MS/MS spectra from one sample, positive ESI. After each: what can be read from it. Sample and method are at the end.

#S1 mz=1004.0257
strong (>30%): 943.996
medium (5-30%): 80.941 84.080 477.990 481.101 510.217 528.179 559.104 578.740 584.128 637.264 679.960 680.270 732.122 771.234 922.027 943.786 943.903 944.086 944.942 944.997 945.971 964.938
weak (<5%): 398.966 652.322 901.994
Neutral losses: C2H4O2 to 943.996. Fragments with one fitting formula: 84.080 C5H10N+. Elutes at 2.1 min.

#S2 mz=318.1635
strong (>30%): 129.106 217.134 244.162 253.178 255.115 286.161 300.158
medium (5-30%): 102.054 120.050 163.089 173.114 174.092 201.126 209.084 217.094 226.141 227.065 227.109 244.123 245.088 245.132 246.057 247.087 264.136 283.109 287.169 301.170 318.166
Neutral losses: C2H2O3 to 244.162. Fragments with one fitting formula: 102.054 C4H8NO2+. Elutes at 2.1 min.

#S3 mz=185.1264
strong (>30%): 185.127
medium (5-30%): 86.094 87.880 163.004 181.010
Best ion formula, uncertain: C9H17N2O2+. This scan alone may not settle the call. Elutes at 2.1 min.

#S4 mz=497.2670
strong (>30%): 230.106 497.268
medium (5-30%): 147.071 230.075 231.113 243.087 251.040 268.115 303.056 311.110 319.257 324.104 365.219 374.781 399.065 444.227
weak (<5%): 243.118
[M+H]+ of C22H36N6O7; a weak lead is CCC(C)C(NC(=O)C1CCCN1C(=O)CN)C(=O)N1CCCC1C(=O)NC(CC(N)=O)C(=O)O or something close to it. This scan alone may not settle the call. Elutes at 2.1 min.
Peaks:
  m/z 230.075 C8H12N3O5+
  m/z 231.113 C13H15N2O2+
  m/z 251.040 C9H7N4O5+
  m/z 324.104 C15H18NO7+
  m/z 365.219 C18H29N4O4+
  m/z 444.227 C22H30N5O5+ loss of 2 H2O + NH3
  m/z 497.268 C22H37N6O7+ precursor
Possible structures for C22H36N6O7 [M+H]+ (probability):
  CCC(C)C(NC(=O)C1CCCN1C(=O)CN)C(=O)N1CCCC1C(=O)NC(CC(N)=O)C(=O)O (27%)
  CC(C)CC(NC(=O)C1CCCN1C(=O)CN)C(=O)N1CCCC1C(=O)NC(CC(N)=O)C(=O)O (in silico) (8%)
  not listed (65%)

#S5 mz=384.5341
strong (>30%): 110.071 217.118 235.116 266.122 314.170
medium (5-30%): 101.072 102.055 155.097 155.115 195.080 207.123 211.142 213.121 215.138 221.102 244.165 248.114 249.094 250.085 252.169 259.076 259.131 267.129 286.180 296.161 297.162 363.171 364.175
Fragments with one fitting formula: 102.055 C4H8NO2+, 101.072 C4H9N2O+. Elutes at 2.2 min.

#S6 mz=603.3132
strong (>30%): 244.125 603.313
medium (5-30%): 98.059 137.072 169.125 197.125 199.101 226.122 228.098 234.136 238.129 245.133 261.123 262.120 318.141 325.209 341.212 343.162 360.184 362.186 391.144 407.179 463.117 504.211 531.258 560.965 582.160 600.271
Ion C29H43N6O8+, likely [M+H]+ of C29H42N6O8; structure open. Elutes at 2.2 min.
Peaks:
  m/z 98.059 C5H8NO+
  m/z 137.072 C7H9N2O+
  m/z 197.125 C5H17N4O4+
  m/z 199.101 C4H15N4O5+
  m/z 226.122 C15H16NO+
  m/z 228.098 C9H14N3O4+
  m/z 234.136 C11H16N5O+
  m/z 244.125 C5H18N5O6+
  m/z 261.123 C14H17N2O3+
  m/z 360.184 C14H26N5O6+
  m/z 504.211 C23H30N5O8+ loss of C6H13N
  m/z 531.258 C25H35N6O7+ loss of C4H8O
  m/z 603.313 C29H43N6O8+ precursor
Possible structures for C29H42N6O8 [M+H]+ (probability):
  CC(C)C(N)C(=O)N1CCCC1C(=O)NC(Cc1ccc(O)cc1)C(=O)N1CCCC1C(=O)NC(CCC(N)=O)C(=O)O (38%)
  not listed (62%)

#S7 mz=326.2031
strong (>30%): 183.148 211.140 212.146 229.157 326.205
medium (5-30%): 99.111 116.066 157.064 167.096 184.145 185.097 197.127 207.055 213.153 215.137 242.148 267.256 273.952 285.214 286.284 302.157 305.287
Best ion formula, uncertain: C16H28N3O4+. This scan alone may not settle the call. Elutes at 2.2 min.

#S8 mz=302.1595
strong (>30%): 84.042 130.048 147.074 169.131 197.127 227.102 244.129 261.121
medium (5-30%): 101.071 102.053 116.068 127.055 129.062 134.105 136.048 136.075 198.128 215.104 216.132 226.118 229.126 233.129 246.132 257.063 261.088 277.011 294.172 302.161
Best ion formula, uncertain: C14H24NO6+. This scan alone may not settle the call. Elutes at 2.3 min.

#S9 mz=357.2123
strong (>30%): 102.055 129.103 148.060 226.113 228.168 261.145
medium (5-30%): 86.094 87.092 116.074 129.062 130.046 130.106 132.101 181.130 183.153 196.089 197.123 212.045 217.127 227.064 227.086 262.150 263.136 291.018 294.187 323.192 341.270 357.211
The ion is C16H29N4O5+. This scan alone may not settle the call. Elutes at 2.3 min.
Peaks:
  m/z 87.092 C4H11N2+
  m/z 102.055 C4H8NO2+
  m/z 129.103 C6H13N2O+
  m/z 132.101 C6H14NO2+
  m/z 148.060 C5H10NO4+
  m/z 181.130 C5H17N4O3+
  m/z 197.123 C5H17N4O4+
  m/z 217.127 C8H17N4O3+
  m/z 227.064 C9H11N2O5+
  m/z 228.168 C11H22N3O2+
  m/z 261.145 C11H21N2O5+ loss of C5H8N2
  m/z 357.211 C16H29N4O5+ precursor

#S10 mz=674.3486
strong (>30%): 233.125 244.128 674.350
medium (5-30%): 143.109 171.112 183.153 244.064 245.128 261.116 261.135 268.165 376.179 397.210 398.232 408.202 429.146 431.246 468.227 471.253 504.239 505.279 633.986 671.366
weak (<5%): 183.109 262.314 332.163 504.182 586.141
Best ion formula, uncertain: C32H48N7O9+. Elutes at 2.3 min.
Peaks:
  m/z 171.112 C8H15N2O2+
  m/z 183.109 C4H15N4O4+
  m/z 245.128 C14H17N2O2+
  m/z 268.165 C13H22N3O3+
  m/z 504.182 C21H26N7O8+
  m/z 674.350 C32H48N7O9+ precursor
Possible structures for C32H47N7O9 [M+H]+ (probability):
  CC(N)C(=O)NC(C(=O)N1CCCC1C(=O)NC(Cc1ccc(O)cc1)C(=O)N1CCCC1C(=O)NC(CCC(N)=O)C(=O)O)C(C)C (15%)
  not listed (85%)

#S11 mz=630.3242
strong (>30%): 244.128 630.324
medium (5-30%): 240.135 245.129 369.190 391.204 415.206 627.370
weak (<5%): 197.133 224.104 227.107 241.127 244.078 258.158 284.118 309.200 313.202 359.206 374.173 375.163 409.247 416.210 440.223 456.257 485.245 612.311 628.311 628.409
Ion C30H44N7O8+, likely [M+H]+ of C30H43N7O8; structure open. This scan alone may not settle the call. Elutes at 2.3 min.
Peaks:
  m/z 240.135 C11H18N3O3+
  m/z 630.324 C30H44N7O8+ precursor
Possible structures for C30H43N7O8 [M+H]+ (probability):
  NCCCCC(NC(=O)C1CCC(=O)N1)C(=O)NC(Cc1ccccc1)C(=O)N1CCCC1C(=O)NC(CCC(N)=O)C(=O)O (in silico) (15%)
  not listed (85%)

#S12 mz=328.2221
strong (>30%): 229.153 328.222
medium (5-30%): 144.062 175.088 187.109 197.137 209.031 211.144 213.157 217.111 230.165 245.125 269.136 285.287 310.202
Ion C16H30N3O4+, likely [M+H]+ of C16H29N3O4; structure open. This scan alone may not settle the call. Elutes at 2.4 min.
Peaks:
  m/z 211.144 C11H19N2O2+
  m/z 213.157 C11H21N2O2+
  m/z 229.153 C11H21N2O3+ loss of C5H9NO
  m/z 230.165 C14H20N3+ loss of C2H10O4
  m/z 328.222 C16H30N3O4+ precursor
Possible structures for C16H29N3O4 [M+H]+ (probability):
  Diprotin B, CC(C)CC(NC(=O)C1CCCN1C(=O)C(N)C(C)C)C(=O)O (26%)
  CCC(C)C(NC(=O)C1CCCN1C(=O)C(N)C(C)C)C(=O)O (12%)
  not listed (62%)

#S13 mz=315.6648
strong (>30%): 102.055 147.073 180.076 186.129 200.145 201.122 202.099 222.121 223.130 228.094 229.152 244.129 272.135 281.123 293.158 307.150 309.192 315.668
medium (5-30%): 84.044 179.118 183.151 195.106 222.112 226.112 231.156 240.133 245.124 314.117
Fragments with one fitting formula: 102.055 C4H8NO2+. Elutes at 2.4 min.

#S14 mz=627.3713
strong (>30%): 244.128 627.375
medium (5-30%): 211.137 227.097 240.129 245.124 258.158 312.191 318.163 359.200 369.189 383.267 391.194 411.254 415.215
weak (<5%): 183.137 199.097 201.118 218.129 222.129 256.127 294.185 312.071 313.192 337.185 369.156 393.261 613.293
Ion C29H51N6O9+, likely [M+H]+ of C29H50N6O9; structure open. This scan alone may not settle the call. Elutes at 2.4 min.
Peaks:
  m/z 211.137 C6H19N4O4+
  m/z 222.129 C16H16N+
  m/z 227.097 C5H15N4O6+
  m/z 240.129 C6H18N5O5+
  m/z 244.128 C10H18N3O4+
  m/z 245.124 C9H17N4O4+
  m/z 627.375 C29H51N6O9+ precursor
Possible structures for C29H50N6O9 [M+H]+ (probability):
  CCC(C)C(NC(=O)C1CCCN1C(=O)C(N)C(C)C)C(=O)NC(C(=O)N1CCCC1C(=O)NC(C(=O)O)C(C)O)C(C)O (14%)
  not listed (86%)

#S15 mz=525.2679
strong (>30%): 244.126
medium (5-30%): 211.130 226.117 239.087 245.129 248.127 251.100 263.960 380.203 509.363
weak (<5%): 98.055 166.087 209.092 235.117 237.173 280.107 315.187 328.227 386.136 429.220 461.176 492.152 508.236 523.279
Ion C23H37N6O8+, likely [M+H]+ of C23H36N6O8; structure open. Likely class: Polypeptides. This scan alone may not settle the call. Elutes at 2.4 min.
Peaks:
  m/z 209.092 C10H13N2O3+
  m/z 226.117 C10H16N3O3+
  m/z 237.173 C12H21N4O+
  m/z 248.127 C14H18NO3+
  m/z 508.236 C23H34N5O8+ loss of NH3

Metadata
Organism or sample type: Staphylococcus aureus
Mass spectrometer: maXis
Study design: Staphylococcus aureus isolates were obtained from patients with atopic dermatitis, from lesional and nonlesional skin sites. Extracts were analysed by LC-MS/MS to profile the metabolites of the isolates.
Sample: material: bacterial isolate extract; extract: ethyl acetate/methanol 50/50, SPE Oasis HLB; clinical group: atopic dermatitis
Data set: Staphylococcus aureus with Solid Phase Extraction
Keywords: metabolomics, LC-MS
